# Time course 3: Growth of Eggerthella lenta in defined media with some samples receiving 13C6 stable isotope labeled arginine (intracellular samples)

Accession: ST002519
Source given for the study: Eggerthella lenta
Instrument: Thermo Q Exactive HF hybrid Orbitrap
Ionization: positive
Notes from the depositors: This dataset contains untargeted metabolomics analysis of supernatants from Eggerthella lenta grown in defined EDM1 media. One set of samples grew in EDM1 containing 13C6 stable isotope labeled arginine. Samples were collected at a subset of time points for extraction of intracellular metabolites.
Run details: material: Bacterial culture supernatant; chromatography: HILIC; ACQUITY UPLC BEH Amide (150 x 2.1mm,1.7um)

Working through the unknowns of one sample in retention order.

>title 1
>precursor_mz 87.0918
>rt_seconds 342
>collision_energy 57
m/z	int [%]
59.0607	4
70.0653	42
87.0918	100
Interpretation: Likely formula C4H10N2 ([M+H]+, ion C4H11N2+). Estimated probability 0.74.
Peaks: 87.0918: C4H11N2+ precursor; 70.0653: C4H8N+ (loss of NH3); 59.0607: C2H7N2+ (loss of C2H4)

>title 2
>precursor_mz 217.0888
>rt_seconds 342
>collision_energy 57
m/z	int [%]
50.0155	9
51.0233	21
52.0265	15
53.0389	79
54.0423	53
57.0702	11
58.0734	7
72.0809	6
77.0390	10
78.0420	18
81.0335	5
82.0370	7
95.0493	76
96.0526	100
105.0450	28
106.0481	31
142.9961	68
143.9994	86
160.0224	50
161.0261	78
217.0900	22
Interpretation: Reads as magnesium adduct ion (MgC4H16N3O4Na+). Estimated probability 0.55.

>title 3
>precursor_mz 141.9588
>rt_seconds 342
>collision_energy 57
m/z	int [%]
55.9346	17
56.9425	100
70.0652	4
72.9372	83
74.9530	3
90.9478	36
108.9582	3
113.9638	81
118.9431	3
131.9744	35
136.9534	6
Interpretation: Reads as inorganic or metal-containing ion. Estimated probability 0.80.
